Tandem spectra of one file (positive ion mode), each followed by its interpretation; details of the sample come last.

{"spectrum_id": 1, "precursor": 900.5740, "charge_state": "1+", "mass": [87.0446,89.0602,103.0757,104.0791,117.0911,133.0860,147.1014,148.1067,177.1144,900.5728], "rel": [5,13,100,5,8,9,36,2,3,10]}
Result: Likely formula C40H82O20 ([M+NH4]+, ion C40H86NO20+). Confidence 0.80. RT 3.5 min.
Structure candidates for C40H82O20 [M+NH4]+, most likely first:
COCCOCCOCCOCCOCCOCCOCCOCCOCCOCCOCCOCCOCCOCCOCCOCCOCCOCCOCCOC (in silico), p=0.17
none of these, p=0.83
Peak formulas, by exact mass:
m/z 900.5728 C40H86NO20+ precursor
m/z 147.1014 C7H15O3+
m/z 117.0911 C6H13O2+
m/z 103.0757 C5H11O2+
m/z 89.0602 C4H9O2+
m/z 87.0446 C4H7O2+

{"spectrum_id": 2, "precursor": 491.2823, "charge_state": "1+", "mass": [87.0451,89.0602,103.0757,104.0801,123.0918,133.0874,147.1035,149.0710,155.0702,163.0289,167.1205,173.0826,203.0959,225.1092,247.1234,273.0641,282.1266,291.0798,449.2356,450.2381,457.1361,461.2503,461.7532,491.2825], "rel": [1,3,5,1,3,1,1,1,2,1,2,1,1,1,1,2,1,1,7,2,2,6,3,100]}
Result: Ion formula C22H44NaO10+; adduct and structure open. This ion alone may not settle the call. RT 3.5 min.

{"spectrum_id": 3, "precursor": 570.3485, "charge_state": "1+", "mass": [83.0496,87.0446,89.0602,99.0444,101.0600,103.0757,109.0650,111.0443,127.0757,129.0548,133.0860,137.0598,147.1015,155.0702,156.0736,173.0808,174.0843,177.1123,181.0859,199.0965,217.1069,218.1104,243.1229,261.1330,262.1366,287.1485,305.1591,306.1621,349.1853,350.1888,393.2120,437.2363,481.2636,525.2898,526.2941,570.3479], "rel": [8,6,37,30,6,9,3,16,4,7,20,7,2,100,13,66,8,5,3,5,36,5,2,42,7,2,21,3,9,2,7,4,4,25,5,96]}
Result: Formula candidates: C26H52NO12+ (93% of fragment height). Neutral losses: C2H7N to 525.2898. Fragments with one fitting formula: 89.0602 C4H9O2+, 87.0446 C4H7O2+. RT 3.5 min.

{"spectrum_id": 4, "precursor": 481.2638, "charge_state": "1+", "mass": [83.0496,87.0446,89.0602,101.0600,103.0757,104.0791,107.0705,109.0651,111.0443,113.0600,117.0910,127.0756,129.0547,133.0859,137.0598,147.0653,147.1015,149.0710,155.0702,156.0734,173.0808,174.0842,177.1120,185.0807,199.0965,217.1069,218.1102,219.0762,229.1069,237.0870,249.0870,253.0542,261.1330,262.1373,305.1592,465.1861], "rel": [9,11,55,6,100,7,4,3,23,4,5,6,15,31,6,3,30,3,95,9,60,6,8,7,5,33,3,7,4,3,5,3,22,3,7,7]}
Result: Likely formula C22H40O11 ([M+H]+, ion C22H41O11+). Confidence 0.87. RT 3.5 min.
Structure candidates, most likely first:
O=C1CCCCC(=O)OCCOCCOCCOCCOCCOCCOCCOCCO1 as [M+H]+ (in silico), p=0.09
O=C(CCCCC(=O)OCCOCCOCCOCCO)OCCOCCOCCOCCO as [M+H-H2O]+, p=0.04
none of these, p=0.87
Peak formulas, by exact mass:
m/z 305.1592 C14H25O7+
m/z 261.1330 C12H21O6+
m/z 229.1069 C11H17O5+
m/z 217.1069 C10H17O5+
m/z 199.0965 C10H15O4+
m/z 185.0807 C9H13O4+
m/z 177.1120 C8H17O4+
m/z 173.0808 C8H13O4+
m/z 147.1015 C7H15O3+
m/z 137.0598 C8H9O2+
m/z 129.0547 C6H9O3+
m/z 127.0756 C7H11O2+
m/z 117.0910 C6H13O2+
m/z 111.0443 C6H7O2+
m/z 103.0757 C5H11O2+
m/z 101.0600 C5H9O2+
m/z 89.0602 C4H9O2+
m/z 87.0446 C4H7O2+
m/z 83.0496 C5H7O+

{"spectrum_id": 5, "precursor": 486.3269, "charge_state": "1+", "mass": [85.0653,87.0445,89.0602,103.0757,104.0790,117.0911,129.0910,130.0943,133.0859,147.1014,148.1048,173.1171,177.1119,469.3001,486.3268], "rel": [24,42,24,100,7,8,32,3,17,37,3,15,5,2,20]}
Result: Tentatively C=CCOCCOCCOCCOCCOCCOCCOCCOCCOCCOC (C22H44O10, [M+NH4]+). Confidence 0.61. RT 3.4 min.
Structure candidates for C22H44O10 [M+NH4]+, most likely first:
C=CCOCCOCCOCCOCCOCCOCCOCCOCCOCCOC, p=0.61
none of these, p=0.39
Peak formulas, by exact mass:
m/z 486.3268 C22H48NO10+ precursor
m/z 177.1119 C8H17O4+
m/z 173.1171 C9H17O3+
m/z 147.1014 C7H15O3+
m/z 129.0910 C7H13O2+
m/z 117.0911 C6H13O2+
m/z 103.0757 C5H11O2+
m/z 89.0602 C4H9O2+
m/z 87.0445 C4H7O2+
m/z 85.0653 C5H9O+

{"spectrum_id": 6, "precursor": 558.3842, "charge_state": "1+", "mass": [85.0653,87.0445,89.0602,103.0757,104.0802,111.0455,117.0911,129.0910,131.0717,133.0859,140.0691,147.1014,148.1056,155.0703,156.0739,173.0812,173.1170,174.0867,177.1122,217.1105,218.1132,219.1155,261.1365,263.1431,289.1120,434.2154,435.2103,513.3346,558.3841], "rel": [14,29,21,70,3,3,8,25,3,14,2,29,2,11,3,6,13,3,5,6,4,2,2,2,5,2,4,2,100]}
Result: Likely formula C26H52O11 ([M+NH4]+, ion C26H56NO11+). A better scan would help confirm this. Confidence 0.79. RT 3.5 min.
Structure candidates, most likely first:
COCCOCCOCCOCCOCCOCCOCCOCCOCCCCC(=O)OC(C)(C)C as [M+NH4]+ (in silico), p=0.06
CCCNCCOCCOCCOCCOCCOCCOCCOCCOCCOCCOCCOC as [M+H]+, p=0.05
none of these, p=0.89
Peak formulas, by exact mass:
m/z 558.3841 C26H56NO11+ precursor
m/z 289.1120 C9H21O10+
m/z 177.1122 C8H17O4+
m/z 173.1170 C9H17O3+
m/z 173.0812 C8H13O4+
m/z 147.1014 C7H15O3+
m/z 131.0717 C6H11O3+
m/z 129.0910 C7H13O2+
m/z 117.0911 C6H13O2+
m/z 103.0757 C5H11O2+
m/z 89.0602 C4H9O2+
m/z 87.0445 C4H7O2+
m/z 85.0653 C5H9O+

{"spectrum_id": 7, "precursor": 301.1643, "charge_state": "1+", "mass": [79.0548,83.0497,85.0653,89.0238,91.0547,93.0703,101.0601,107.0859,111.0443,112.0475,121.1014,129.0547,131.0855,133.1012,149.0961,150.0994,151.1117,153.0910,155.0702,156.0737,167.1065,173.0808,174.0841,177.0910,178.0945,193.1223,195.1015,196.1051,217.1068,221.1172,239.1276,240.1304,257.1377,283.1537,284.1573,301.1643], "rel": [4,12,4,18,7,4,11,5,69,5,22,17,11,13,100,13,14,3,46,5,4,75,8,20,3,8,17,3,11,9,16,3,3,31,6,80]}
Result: Ion formula probably C15H25O6+. Confidence 0.60. RT 3.5 min.
Peak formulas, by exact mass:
m/z 301.1643 C15H25O6+ precursor
m/z 283.1537 C15H23O5+ loss of H2O
m/z 239.1276 C13H19O4+ loss of C2H6O2
m/z 221.1172 C13H17O3+ loss of C2H8O3
m/z 217.1068 C10H17O5+ loss of C5H8O
m/z 195.1015 C11H15O3+
m/z 193.1223 C12H17O2+
m/z 173.0808 C8H13O4+
m/z 151.1117 C10H15O+
m/z 149.0961 C10H13O+
m/z 131.0855 C10H11+
m/z 129.0547 C6H9O3+
m/z 121.1014 C9H13+
m/z 111.0443 C6H7O2+
m/z 107.0859 C8H11+
m/z 101.0601 C5H9O2+
m/z 93.0703 C7H9+
m/z 91.0547 C7H7+
m/z 89.0238 C3H5O3+
m/z 83.0497 C5H7O+
m/z 79.0548 C6H7+

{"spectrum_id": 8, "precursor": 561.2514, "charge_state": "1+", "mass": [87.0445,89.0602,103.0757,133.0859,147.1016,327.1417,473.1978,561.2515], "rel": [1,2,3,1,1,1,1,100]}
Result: Likely formula C24H42O13 ([M+Na]+, ion C24H42NaO13+). This ion alone may not settle the call. Confidence 0.81. RT 3.5 min.
Peak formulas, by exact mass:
m/z 561.2515 C24H42NaO13+ precursor
m/z 147.1016 C7H15O3+
m/z 103.0757 C5H11O2+
m/z 89.0602 C4H9O2+
m/z 87.0445 C4H7O2+

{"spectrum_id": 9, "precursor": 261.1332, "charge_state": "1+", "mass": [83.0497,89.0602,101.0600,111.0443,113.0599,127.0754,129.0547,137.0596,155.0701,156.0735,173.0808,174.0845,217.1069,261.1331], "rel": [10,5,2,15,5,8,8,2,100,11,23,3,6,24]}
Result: Ion formula probably C12H21O6+. May be an in-source fragment. Confidence 0.89. RT 3.5 min.
Peak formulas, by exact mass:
m/z 261.1331 C12H21O6+ precursor
m/z 217.1069 C10H17O5+ loss of C2H4O
m/z 173.0808 C8H13O4+ loss of C4H8O2
m/z 129.0547 C6H9O3+
m/z 127.0754 C7H11O2+
m/z 113.0599 C6H9O2+
m/z 111.0443 C6H7O2+
m/z 89.0602 C4H9O2+
m/z 83.0497 C5H7O+

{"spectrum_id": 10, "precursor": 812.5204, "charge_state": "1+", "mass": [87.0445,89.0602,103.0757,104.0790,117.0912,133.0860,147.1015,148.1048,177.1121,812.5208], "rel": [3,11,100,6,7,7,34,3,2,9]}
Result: Tentatively COCCOCCOCCOCCOCCOCCOCCOCCOCCOCCOCCOCCOCCOCCOCCOCCOCCOC (C36H74O18, [M+NH4]+). Class: Organooxygen compounds. Confidence 0.58. RT 3.4 min.
Structure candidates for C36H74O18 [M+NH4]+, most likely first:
COCCOCCOCCOCCOCCOCCOCCOCCOCCOCCOCCOCCOCCOCCOCCOCCOCCOC, p=0.58
COCCOCCOCCOCCOCCOCC(COCCOCCOCCOCCOCCOC)OCCOCCOCCOCCOCCOC, p=0.05
none of these, p=0.37
Peak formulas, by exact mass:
m/z 812.5208 C36H78NO18+ precursor
m/z 147.1015 C7H15O3+
m/z 117.0912 C6H13O2+
m/z 103.0757 C5H11O2+
m/z 89.0602 C4H9O2+

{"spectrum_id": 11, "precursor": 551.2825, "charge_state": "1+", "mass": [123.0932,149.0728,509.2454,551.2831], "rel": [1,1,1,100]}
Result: Ion formula C24H48KO11+; adduct and structure open. This ion alone may not settle the call. RT 3.5 min.

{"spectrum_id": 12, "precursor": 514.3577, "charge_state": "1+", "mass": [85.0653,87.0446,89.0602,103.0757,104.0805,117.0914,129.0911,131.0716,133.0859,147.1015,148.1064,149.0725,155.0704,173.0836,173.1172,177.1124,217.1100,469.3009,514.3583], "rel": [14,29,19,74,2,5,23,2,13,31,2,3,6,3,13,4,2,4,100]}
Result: Fragments with one fitting formula: 89.0602 C4H9O2+, 87.0446 C4H7O2+. RT 3.4 min.

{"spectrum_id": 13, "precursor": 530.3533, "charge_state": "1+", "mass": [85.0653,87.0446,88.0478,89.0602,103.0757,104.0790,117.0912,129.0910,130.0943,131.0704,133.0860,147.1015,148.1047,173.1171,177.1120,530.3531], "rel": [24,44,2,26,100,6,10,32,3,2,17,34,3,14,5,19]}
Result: Tentatively C=CCOCCOCCOCCOCCOCCOCCOCCOCCOCCOCCOC (C24H48O11, [M+NH4]+). Confidence 0.52. RT 3.5 min.
Structure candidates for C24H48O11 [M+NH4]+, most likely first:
C=CCOCCOCCOCCOCCOCCOCCOCCOCCOCCOCCOC, p=0.52
C=COCCCOCCOCCOCCOCCOCCOCCOCCOCCOCCOC, p=0.03
none of these, p=0.45
Peak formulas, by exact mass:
m/z 530.3531 C24H52NO11+ precursor
m/z 177.1120 C8H17O4+
m/z 173.1171 C9H17O3+
m/z 147.1015 C7H15O3+
m/z 129.0910 C7H13O2+
m/z 117.0912 C6H13O2+
m/z 103.0757 C5H11O2+
m/z 89.0602 C4H9O2+
m/z 87.0446 C4H7O2+
m/z 85.0653 C5H9O+

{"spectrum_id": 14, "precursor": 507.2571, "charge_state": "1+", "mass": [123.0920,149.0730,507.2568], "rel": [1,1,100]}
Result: Ion formula C22H44KO10+; adduct and structure open. This ion alone may not settle the call. RT 3.4 min.

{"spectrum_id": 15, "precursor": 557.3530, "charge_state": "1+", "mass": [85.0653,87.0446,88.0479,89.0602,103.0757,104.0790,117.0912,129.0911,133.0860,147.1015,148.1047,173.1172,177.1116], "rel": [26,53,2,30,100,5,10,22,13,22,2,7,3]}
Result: Tentatively C=CCOCCOCCOCCOCCOCCOCCOCCOCCOCCOCCOCCOC (C26H52O12, [M+H]+). Confidence 0.61. RT 3.6 min.
Structure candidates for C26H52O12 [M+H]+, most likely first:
C=CCOCCOCCOCCOCCOCCOCCOCCOCCOCCOCCOCCOC, p=0.61
COCCOCCOCCOCCOCCOCCOCCOCCOCCOCCOC1CCCCO1, p=0.06
C=COCCCOCCOCCOCCOCCOCCOCCOCCOCCOCCOCCOC, p=0.03
none of these, p=0.30
Peak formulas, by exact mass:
m/z 173.1172 C9H17O3+
m/z 147.1015 C7H15O3+
m/z 129.0911 C7H13O2+
m/z 117.0912 C6H13O2+
m/z 103.0757 C5H11O2+
m/z 89.0602 C4H9O2+
m/z 87.0446 C4H7O2+
m/z 85.0653 C5H9O+

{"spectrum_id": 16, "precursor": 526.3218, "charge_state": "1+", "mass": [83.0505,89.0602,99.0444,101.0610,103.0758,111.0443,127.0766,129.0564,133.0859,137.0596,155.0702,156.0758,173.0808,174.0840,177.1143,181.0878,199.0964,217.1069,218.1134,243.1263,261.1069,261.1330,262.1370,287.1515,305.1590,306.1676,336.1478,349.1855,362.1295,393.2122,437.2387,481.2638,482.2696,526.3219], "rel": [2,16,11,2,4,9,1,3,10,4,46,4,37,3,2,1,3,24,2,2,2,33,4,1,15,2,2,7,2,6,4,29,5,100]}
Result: Ion formula probably C24H48NO11+. Confidence 0.53. RT 3.4 min.
Peak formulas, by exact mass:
m/z 526.3219 C24H48NO11+ precursor
m/z 481.2638 C22H41O11+ loss of C2H7N
m/z 437.2387 C20H37O10+ loss of C4H11NO
m/z 393.2122 C18H33O9+
m/z 349.1855 C16H29O8+
m/z 305.1590 C14H25O7+
m/z 261.1330 C12H21O6+
m/z 217.1069 C10H17O5+
m/z 199.0964 C10H15O4+
m/z 173.0808 C8H13O4+
m/z 137.0596 C8H9O2+
m/z 129.0564 C6H9O3+
m/z 111.0443 C6H7O2+
m/z 103.0758 C5H11O2+
m/z 99.0444 C5H7O2+
m/z 89.0602 C4H9O2+
m/z 83.0505 C5H7O+

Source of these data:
Source: Homo sapiens
Instrument: Q Exactive
Study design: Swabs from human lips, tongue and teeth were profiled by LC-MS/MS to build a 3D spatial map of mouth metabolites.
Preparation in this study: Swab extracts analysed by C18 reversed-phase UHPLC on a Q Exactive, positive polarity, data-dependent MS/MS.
Method: C18 RP-UHPLC, Q Exactive, positive mode
Material: mouth swab
Title: 3DMouth - A spatial analysis of the human mouth metabolites
Tags: Human, Swab, Mouth, Teeth
